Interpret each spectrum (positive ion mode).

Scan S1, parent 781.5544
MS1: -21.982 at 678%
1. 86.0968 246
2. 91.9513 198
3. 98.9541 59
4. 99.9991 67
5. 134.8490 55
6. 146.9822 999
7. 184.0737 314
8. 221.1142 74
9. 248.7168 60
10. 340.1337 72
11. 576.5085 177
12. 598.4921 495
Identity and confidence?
[M+Na]+ of PC 34:2, C42H80NO8P. The selected precursor is its M+1 isotope peak. Eluted at 10.3 min. Collision energy 27.5.

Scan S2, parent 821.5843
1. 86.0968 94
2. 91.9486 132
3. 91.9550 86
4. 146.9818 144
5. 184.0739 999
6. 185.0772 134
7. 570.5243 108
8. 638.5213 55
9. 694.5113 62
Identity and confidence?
Tentative composition C47H83NO8P+. The spectrum may be mixed. Eluted at 10.4 min. Collision energy 27.5.

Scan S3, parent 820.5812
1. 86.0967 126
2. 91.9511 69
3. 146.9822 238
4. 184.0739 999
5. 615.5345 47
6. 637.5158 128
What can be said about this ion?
Tentative composition C45H84NNaO8P+. Class: Glycerophospholipids. Another ion of the same compound would help confirm this. The spectrum may be mixed. Eluted at 10.3 min. Collision energy 27.5.
Fragment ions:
- 86.0967 C5H12N+
- 146.9822 C2H5NaO4P+

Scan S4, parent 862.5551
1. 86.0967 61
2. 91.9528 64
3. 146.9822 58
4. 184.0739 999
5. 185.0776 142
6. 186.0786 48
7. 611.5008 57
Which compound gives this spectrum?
Tentative composition C48H81NO10P+. The spectrum may be mixed. Eluted at 10.4 min. Collision energy 27.5.
Fragment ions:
- 86.0967 C5H12N+
- 184.0739 C5H15NO4P+
Structure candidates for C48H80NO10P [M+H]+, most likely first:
- CCCCCC=CCC=CCC=CC=CC(=O)CCCC(=O)OC(COC(=O)CCCCCCCCc1oc(CCCCC)c(C)c1C)COP(=O)([O-])OCC[N+](C)(C)C (4%)
- CCCCCC=CCC=CCC=CC=CC(=O)CCCC(=O)OC(COC(=O)CCCCCCCCCCc1oc(CCC)c(C)c1C)COP(=O)([O-])OCC[N+](C)(C)C (4%)
- CCC=CC(O)CC=CC=CCC=CCC=CCCCC(=O)OC(COC(=O)CCCCCCCCc1oc(CCCCC)c(C)c1C)COP(=O)([O-])OCC[N+](C)(C)C (3%)
- CCCCCC=CCC=CCC=CC=CC(=O)CCCC(=O)OCC(COP(=O)([O-])OCC[N+](C)(C)C)OC(=O)CCCCCCCCc1oc(CCCCC)c(C)c1C (3%)
- not listed (86%)

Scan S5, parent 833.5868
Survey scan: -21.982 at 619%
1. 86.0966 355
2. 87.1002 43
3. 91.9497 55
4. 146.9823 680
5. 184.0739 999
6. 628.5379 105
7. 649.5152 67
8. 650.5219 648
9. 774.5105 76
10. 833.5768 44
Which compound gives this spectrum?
Ion formula C46H84NNaO8P+; adduct and structure open. Class: Glycerophospholipids. The selected precursor is its M+1 isotope peak. Eluted at 10.4 min. Collision energy 27.5.

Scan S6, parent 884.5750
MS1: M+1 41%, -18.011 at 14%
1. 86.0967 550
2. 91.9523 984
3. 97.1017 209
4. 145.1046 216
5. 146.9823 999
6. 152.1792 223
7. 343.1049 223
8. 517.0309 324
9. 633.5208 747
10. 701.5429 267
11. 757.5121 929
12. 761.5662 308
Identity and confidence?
Not annotated. Eluted at 10.3 min. Collision energy 27.5.

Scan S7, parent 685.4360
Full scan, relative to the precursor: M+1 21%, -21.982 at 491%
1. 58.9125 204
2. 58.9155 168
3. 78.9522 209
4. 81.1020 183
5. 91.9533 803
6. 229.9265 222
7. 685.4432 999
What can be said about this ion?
Ion formula C42H63NaO4P+; adduct and structure open. Another ion of the same compound would help confirm this. Some main peaks are unassigned, so the spectrum may be mixed. Eluted at 10.4 min. Collision energy 27.5.

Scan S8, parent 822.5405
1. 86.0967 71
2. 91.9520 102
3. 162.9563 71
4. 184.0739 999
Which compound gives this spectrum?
Probably PC 36:3, C44H82NO8P, as [M+K]+. Another ion of the same compound would help confirm this. The spectrum may be mixed. Eluted at 10.4 min. Collision energy 27.5.
Fragment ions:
- 86.0967 C5H12N+
- 162.9563 C2H5KO4P+

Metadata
Acquired on: Thermo Q Exactive Orbitrap
Run type: pooled QC
Sample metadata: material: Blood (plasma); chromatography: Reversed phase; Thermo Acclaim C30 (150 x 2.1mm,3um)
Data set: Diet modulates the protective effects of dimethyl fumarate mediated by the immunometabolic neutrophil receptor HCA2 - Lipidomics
